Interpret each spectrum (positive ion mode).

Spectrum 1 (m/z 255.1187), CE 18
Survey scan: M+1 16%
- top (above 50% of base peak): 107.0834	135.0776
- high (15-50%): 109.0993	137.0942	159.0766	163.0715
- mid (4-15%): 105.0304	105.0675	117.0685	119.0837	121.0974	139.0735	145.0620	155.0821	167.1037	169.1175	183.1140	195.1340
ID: Low-mass fragments fit 119.0837 C9H11+, 117.0685 C9H9+. Elutes at 5.4 min.

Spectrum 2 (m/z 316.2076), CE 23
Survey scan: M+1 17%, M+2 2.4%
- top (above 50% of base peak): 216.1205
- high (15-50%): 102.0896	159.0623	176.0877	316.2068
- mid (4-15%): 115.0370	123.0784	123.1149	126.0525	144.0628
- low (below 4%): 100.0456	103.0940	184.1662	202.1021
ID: Ion C16H30NO5+, likely [M+H]+ of C16H29NO5; structure open. A better scan would help confirm this. Elutes at 5.4 min.
Assigned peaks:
- 102.0896 C5H12NO+
- 123.0784 C8H11O+
- 123.1149 C9H15+
- 216.1205 C10H18NO4+
- 316.2068 C16H30NO5+ precursor
Chance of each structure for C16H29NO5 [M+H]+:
- COC(=O)CCC(=O)OCCN1C(C)(C)CC(O)CC1(C)C (0.31)
- C=C(CC(=O)OC)OOCCN1C(C)(C)CC(O)CC1(C)C (0.12)
- other (0.57)

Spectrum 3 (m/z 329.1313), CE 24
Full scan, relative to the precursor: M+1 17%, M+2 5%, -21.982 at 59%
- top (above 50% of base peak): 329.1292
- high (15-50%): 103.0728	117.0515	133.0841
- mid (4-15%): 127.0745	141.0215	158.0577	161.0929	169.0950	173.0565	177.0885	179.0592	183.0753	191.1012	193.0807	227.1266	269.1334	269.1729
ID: Mass differences fit C6H10O4 to 183.0753. Low-mass fragments fit 127.0745 C7H11O2+. Elutes at 5.4 min.

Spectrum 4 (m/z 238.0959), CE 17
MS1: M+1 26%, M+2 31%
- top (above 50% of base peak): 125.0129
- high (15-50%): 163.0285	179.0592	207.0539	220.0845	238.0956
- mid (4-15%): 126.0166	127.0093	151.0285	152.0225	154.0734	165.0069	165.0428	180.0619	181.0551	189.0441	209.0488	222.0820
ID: Mass differences fit H2O to 220.0845, CH5N to 207.0539. Elutes at 5.4 min.

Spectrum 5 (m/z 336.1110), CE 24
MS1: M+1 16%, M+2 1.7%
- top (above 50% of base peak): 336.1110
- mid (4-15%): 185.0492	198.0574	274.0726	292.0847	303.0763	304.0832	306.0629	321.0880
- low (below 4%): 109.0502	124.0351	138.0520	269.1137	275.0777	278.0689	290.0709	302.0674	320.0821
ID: No confident match or formula. Elutes at 5.5 min.

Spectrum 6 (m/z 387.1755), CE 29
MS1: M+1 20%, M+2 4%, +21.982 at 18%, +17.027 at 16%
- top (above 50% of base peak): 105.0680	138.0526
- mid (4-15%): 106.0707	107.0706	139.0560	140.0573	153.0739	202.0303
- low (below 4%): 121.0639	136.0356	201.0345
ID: Ion C22H27O6+, likely [M+H]+ of C22H26O6; structure open. A better scan would help confirm this. Elutes at 5.5 min.
Assigned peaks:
- 105.0680 C8H9+
- 153.0739 C5H13O5+
Chance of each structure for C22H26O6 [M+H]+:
- Cc1ccc(C2OC3COC(c4ccc(C)cc4)OC3C(C(O)CO)O2)cc1 (0.46)
- Cc1ccc(C2OCC(C3OC(c4ccc(C)cc4)OC3C(O)CO)O2)cc1 (0.05)
- Cc1ccc(C2OCC(C(O)C(O)C3COC(c4ccc(C)cc4)O3)O2)cc1 (0.03)
- other (0.46)

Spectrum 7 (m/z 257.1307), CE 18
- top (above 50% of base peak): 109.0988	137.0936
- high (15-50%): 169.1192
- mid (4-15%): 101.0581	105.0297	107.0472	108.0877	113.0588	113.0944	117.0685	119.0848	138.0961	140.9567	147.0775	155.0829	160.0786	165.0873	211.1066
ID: Low-mass fragments fit 119.0848 C9H11+. Elutes at 5.5 min.

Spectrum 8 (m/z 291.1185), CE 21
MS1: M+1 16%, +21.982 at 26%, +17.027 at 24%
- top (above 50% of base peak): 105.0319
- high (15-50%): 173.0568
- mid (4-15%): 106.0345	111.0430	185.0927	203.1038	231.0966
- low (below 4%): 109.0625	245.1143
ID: No annotation. Elutes at 5.5 min.

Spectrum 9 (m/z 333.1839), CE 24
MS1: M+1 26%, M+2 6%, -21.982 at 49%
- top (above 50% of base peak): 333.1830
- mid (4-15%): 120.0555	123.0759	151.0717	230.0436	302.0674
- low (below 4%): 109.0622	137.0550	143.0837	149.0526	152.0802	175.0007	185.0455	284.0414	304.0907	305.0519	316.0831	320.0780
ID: Low-mass fragments fit 143.0837 C11H11+. Elutes at 5.5 min.

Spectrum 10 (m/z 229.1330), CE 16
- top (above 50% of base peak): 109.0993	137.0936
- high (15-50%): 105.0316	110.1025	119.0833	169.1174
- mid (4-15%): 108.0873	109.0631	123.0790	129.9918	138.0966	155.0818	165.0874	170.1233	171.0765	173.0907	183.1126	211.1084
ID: Ion formula probably C14H17N2O+. This spectrum alone may not be enough to confirm it. Much of the strong signal is not assigned to this ion. Elutes at 5.5 min.

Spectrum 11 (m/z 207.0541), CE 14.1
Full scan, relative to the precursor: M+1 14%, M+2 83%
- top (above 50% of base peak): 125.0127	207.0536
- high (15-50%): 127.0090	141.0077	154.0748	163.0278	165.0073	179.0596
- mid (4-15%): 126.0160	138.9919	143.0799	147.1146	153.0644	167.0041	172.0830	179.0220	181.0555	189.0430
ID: Mass differences fit H2O to 189.0430, CO to 179.0596, C3H6 to 165.0073, C5H8 to 138.9919. Elutes at 5.5 min.

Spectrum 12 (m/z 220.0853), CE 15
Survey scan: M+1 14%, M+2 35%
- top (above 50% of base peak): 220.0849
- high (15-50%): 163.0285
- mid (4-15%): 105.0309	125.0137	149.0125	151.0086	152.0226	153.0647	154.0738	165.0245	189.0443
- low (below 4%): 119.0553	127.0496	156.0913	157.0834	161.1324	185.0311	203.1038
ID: Mass differences fit CH5N to 189.0443, C5H8 to 152.0226. Elutes at 5.6 min.

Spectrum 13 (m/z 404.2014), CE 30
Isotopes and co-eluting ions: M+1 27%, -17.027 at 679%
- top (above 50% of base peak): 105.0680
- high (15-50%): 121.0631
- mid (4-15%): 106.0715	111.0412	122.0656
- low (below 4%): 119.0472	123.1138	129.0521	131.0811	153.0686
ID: Ion formula probably C22H30NO6+. This ion alone may not settle the call. Much of the strong signal is not assigned to this ion. Elutes at 5.6 min.

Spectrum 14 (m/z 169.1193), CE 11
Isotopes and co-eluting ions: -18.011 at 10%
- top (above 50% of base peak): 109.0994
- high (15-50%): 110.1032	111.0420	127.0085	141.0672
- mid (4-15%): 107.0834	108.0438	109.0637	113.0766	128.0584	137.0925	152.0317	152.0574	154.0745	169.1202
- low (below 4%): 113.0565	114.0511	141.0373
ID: Mass differences fit CH4O to 137.0925, C2H4O2 to 109.0994. Low-mass fragments fit 109.0994 C8H13+. Elutes at 5.6 min.

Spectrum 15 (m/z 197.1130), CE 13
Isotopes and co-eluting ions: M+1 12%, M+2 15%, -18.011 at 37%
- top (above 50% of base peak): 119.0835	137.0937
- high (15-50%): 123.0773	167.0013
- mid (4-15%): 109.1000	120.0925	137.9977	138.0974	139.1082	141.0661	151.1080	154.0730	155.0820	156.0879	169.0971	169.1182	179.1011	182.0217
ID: Unknown. Elutes at 5.6 min.

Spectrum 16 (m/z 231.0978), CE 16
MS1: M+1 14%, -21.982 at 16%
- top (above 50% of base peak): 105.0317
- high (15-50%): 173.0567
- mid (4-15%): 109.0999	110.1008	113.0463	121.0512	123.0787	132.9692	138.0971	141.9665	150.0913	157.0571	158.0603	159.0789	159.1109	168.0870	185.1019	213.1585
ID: Ion formula probably C12H16NaO3+. Elutes at 5.6 min.
Assigned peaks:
- 105.0317 C7H5O+
- 109.0999 C8H13+
- 123.0787 C8H11O+
- 159.0789 C11H11O+ loss of CH5NaO2
- 173.0567 C9H10NaO2+ loss of C3H6O
Chance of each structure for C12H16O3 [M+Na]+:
- Amyl salicylate, CCCCCOC(=O)c1ccccc1O (0.34)
- other (0.66)

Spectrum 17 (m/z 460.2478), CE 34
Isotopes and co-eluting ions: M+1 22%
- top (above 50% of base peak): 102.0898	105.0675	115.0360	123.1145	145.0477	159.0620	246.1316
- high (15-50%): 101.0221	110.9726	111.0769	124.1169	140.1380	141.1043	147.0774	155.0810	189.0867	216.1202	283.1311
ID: Low-mass fragments fit 101.0221 C4H5O3+. Ranked ion formulas (unconfirmed): C20H39NNaO9+ (66% of fragment height). Elutes at 5.6 min.

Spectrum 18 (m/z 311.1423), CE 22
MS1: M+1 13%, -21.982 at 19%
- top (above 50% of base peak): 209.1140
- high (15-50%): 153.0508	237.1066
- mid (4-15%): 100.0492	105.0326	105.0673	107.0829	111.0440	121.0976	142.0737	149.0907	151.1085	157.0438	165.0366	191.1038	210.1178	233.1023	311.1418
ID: Low-mass fragments fit 149.0907 C5H13N2O3+, 111.0440 C6H7O2+, 100.0492 C3H6N3O+. Elutes at 5.7 min.

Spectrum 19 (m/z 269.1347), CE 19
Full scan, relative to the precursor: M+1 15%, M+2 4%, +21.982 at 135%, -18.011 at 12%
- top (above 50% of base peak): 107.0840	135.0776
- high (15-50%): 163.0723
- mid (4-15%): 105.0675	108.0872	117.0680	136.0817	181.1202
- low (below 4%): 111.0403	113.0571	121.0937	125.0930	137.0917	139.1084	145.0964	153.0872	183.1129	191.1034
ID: Mass differences fit C6H10O5 to 107.0840. Low-mass fragments fit 117.0680 C9H9+, 107.0840 C8H11+. Elutes at 5.8 min.

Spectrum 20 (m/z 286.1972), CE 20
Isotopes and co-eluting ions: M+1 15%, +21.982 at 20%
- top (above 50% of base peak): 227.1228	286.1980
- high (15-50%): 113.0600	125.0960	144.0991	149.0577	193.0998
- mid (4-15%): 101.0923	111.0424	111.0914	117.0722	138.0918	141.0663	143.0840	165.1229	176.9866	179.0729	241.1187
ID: Mass differences fit C3H9N to 227.1228. Elutes at 5.8 min.

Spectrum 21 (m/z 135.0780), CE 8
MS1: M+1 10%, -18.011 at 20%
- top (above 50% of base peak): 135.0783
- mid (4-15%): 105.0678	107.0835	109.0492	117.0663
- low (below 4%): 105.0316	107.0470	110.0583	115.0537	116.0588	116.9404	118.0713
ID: Mass differences fit H2O to 117.0663, CO to 107.0835, CH2O to 105.0678. Elutes at 5.8 min.

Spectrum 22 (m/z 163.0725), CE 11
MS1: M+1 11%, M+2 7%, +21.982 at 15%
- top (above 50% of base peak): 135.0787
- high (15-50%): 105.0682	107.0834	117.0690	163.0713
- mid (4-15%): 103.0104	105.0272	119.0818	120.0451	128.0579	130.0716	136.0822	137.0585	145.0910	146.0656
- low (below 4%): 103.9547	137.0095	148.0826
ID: Mass differences fit CO to 135.0787, CO2 to 119.0818. Low-mass fragments fit 117.0690 C9H9+, 105.0682 C8H9+. Elutes at 5.8 min.

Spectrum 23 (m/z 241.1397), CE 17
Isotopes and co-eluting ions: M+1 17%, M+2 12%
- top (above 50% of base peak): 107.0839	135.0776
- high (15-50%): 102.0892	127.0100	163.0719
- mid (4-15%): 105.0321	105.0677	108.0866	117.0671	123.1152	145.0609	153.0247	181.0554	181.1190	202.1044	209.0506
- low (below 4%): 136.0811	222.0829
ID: No confident match or formula. Elutes at 5.8 min.

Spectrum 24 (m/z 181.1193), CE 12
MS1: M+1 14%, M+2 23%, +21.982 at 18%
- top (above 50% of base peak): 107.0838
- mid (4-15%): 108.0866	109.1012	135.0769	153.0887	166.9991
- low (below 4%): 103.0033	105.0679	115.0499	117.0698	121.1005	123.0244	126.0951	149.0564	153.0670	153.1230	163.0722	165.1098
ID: Mass differences fit C2H6O to 135.0769. Low-mass fragments fit 109.1012 C8H13+, 107.0838 C8H11+. Elutes at 5.8 min.

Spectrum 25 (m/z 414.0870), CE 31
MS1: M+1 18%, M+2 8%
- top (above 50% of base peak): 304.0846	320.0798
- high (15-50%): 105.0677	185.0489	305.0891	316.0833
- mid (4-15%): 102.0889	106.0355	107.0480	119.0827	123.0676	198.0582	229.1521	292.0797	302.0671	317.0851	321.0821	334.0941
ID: Unknown. Elutes at 5.8 min.

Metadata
Species: Homo sapiens
Acquired on: Agilent 6550 QTOF
This injection: clinical group: unexplained infertility; material: follicular fluid; method: RPLC positive mode; fertility status: UI; sample source: Follicular fluid
Project: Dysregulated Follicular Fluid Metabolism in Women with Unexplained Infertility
